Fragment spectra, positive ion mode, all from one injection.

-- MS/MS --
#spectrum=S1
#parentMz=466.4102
• 449.3824	100 "C25H53O6+ (loss of NH3)"
• 239.1483	42 "C10H23O6+"
• 89.0599	34
• 133.0847	25
• 450.3863	22
• 466.4075	13 "C25H56NO6+ precursor"
• 464.4337	12
• 85.1009	8 "C6H13+"
• 177.1108	7
• 113.1323	6 "C8H17+"
• 451.3969	6
• 343.3171	5
• 127.1504	5
• 84.0814	5
ID: Tentatively CCCCCCCCCCCCCCCOCCOCCOCCOCCOCCO or a related isomer (C25H52O6, [M+NH4]+). Class: Organooxygen compounds. Eluted at 7.7 min.
Structure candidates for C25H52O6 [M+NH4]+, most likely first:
- CCCCCCCCCCCCCCCOCCOCCOCCOCCOCCO: 55%
- other: 45%

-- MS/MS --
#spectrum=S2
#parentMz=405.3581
• 89.0594	100
• 195.1217	96 "C8H19O5+"
• 405.3557	96 "C23H49O5+ precursor"
• 133.0865	65
• 177.1123	23
• 151.0931	13
• 107.0692	12 "C4H11O3+"
• 211.2413	11 "C15H31+ (loss of C8H18O5)"
• 403.4189	11
• 201.9350	10
• 345.1846	9
• 253.1774	8
• 128.1511	7
• 165.0160	7
• 361.3706	7
• 296.1758	6
• 403.2738	6
• 135.0956	6
• 81.0692	6 "C6H9+"
• 85.1016	6 "C6H13+"
• 99.1190	6
• 124.9986	6
• 322.1294	6
• 123.1150	6
• 130.0869	6
• 361.3380	6
• 165.0764	5 "C6H13O5+"
• 275.2476	5
ID: Tentatively 2-[2-[2-(2-pentadecoxyethoxy)ethoxy]ethoxy]ethanol, CCCCCCCCCCCCCCCOCCOCCOCCOCCO or a related isomer (C23H48O5, [M+H]+). Class: Organooxygen compounds. Eluted at 7.7 min.
Structure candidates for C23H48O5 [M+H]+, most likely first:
- 2-[2-[2-(2-pentadecoxyethoxy)ethoxy]ethoxy]ethanol, CCCCCCCCCCCCCCCOCCOCCOCCOCCO: 62%
- other: 38%

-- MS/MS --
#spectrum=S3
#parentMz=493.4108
• 493.4093	100 "C27H57O7+ precursor"
• 89.0592	82
• 133.0850	78
• 283.1743	53 "C12H27O7+"
• 283.2634	48
• 177.1112	28
• 195.1200	13
• 155.1794	12 "C11H23+"
• 117.0919	11
• 239.1524	11
• 299.2923	10 "C19H39O2+ (loss of C8H18O5)"
• 449.3862	9
• 211.2461	9
• 477.3808	9
• 284.1707	9
• 343.3249	9
• 284.2679	8
• 111.1133	7
• 85.1021	6
• 98.9819	6
• 134.0894	6
• 221.1386	5
• 255.2777	5
• 161.1203	4
• 90.0619	4
• 107.0707	4 "C4H11O3+"
• 83.0840	4
• 265.1661	4
ID: C27H57O7+; most likely C27H56O7 as [M+H]+. No structure assigned. Class: Organooxygen compounds. A better scan would help confirm this. Eluted at 7.7 min.
Structure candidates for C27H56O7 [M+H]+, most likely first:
- CCCCCCCCCCCCCCCOCCOCCOCCOCCOCCOCCO: 41%
- CC(C)CCCC(C)CCCC(C)CCOCCOCCOCCOCCOCCOCCO: 3%
- other: 56%

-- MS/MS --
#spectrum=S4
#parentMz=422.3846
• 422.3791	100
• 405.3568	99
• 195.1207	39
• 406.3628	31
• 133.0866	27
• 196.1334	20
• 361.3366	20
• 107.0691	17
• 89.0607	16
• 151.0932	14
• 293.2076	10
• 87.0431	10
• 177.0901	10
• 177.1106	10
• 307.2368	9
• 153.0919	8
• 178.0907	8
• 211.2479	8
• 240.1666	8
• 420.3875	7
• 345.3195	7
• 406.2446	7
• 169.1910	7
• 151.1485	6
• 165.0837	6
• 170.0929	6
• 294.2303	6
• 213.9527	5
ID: Mass differences fit NH3 to 405.3568. Small ions: 151.1485 C11H19+, 133.0866 C6H13O3+, 107.0691 C4H11O3+, 87.0431 C4H7O2+. Formula: undetermined. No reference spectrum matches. Eluted at 7.7 min.

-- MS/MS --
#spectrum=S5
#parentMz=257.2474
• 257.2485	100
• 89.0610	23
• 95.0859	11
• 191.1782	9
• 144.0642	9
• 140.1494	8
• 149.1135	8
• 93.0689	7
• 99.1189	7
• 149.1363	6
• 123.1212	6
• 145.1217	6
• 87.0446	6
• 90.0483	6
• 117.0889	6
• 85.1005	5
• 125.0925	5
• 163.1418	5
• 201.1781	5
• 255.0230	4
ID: C16H33O2+; most likely C16H32O2 as [M+H]+. No structure assigned. Eluted at 7.7 min.

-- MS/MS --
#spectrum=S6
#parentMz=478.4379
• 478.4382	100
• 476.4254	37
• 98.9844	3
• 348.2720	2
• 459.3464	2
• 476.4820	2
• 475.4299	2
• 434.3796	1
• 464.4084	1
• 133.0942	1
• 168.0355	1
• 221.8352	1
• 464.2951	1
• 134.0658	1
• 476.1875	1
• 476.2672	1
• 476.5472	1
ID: Formula candidates: C34H56N+ 0.17. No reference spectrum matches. Eluted at 7.8 min.

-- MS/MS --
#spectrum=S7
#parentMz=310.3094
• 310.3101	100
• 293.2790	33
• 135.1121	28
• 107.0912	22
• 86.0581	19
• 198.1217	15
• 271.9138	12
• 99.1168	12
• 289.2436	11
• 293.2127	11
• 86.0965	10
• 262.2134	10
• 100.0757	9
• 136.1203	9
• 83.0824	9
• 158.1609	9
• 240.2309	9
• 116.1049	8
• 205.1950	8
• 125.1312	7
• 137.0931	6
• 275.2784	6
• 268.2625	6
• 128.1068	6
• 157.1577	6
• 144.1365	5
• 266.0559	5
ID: Best ion formula, uncertain: C20H40NO+. A better scan would help confirm this. Eluted at 7.9 min.

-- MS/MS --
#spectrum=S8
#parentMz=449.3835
• 449.3847	100 "C25H53O6+ precursor"
• 89.0583	78
• 239.1486	59 "C10H23O6+"
• 133.0856	54
• 283.2628	36
• 177.1111	23
• 299.2943	16 "C19H39O2+ (loss of C6H14O4)"
• 183.1718	16
• 85.1002	14 "C6H13+"
• 211.2405	11 "C15H31+"
• 107.0702	9 "C4H11O3+"
• 141.1638	8 "C10H21+"
• 98.9827	8
• 127.1496	8
• 284.2703	7
• 86.0966	6
• 221.1370	6
• 433.3619	6
• 343.3122	6
• 282.1548	6
• 405.3519	6
• 113.1311	5
• 351.7002	5
• 345.3478	5
• 240.1566	4
• 267.1502	4
• 447.4365	4
• 344.3219	4
ID: Composition C25H53O6+; not identified further. Class: Organooxygen compounds. Eluted at 7.7 min.

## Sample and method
Source: Homo sapiens
MS platform: maXis
Preparation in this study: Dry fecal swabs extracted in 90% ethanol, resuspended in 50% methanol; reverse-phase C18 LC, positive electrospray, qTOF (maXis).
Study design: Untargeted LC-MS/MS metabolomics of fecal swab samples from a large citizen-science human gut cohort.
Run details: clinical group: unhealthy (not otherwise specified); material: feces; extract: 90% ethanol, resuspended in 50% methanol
Dataset: AmericanGut3K dataset
MassIVE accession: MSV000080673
